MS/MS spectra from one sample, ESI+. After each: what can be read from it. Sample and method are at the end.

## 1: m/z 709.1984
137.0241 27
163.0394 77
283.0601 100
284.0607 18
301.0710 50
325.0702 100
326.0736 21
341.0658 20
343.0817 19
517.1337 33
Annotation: Likely formula C32H36O18 ([M+H]+, ion C32H37O18+). Confidence 0.84. Observed at 176 s.

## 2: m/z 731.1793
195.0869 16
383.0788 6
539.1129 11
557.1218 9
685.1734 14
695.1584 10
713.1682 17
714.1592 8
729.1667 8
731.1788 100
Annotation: Neutral losses: H2O to 713.1682, 2 H2O to 695.1584, CH2O2 to 685.1734. Likely formula C32H36O18 ([M+Na]+, ion C32H36NaO18+). This scan alone may not settle the call. Confidence 0.79. Observed at 176 s.
Structure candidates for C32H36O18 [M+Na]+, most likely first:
  O=C(OC1CC(O)(C(=O)O)CC(O)C1O)C1C(C(=O)OC2CC(O)(C(=O)O)CC(O)C2O)C(c2ccc(O)c(O)c2)C1c1ccc(O)c(O)c1 0.39
  other 0.61

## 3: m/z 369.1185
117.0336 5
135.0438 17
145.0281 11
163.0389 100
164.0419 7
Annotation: Likely formula C17H20O9 ([M+H]+, ion C17H21O9+). Class: Cinnamic acids and derivatives. Confidence 0.99. Observed at 179 s.
Structure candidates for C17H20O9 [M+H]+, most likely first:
  Methyl chlorogenate, COC(=O)C1(O)CC(O)C(O)C(OC(=O)C=Cc2ccc(O)c(O)c2)C1 0.30
  Methyl-4-O-caffeoylquinate, COC(=O)C1(O)CC(O)C(OC(=O)C=Cc2ccc(O)c(O)c2)C(O)C1 0.11
  3-O-caffeoyl-1-methylquinic acid, COC1(C(=O)O)CC(O)C(O)C(OC(=O)C=Cc2ccc(O)c(O)c2)C1 0.07
  COC1(C(=O)O)CC(O)C(OC(=O)C=Cc2ccc(O)c(O)c2)C(O)C1 0.03
  COC1(C(=O)O)CCC(OC(=O)C=Cc2ccc(O)c(O)c2)C(O)C1O 0.03
  other 0.46

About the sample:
Source given for the study: food metagenome
Acquired on: maXis
Method: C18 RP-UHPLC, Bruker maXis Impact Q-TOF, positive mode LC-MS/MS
Extract: ethanol
Material: food and beverage
Study: Global Foodomics dataset 3500
Keywords: food
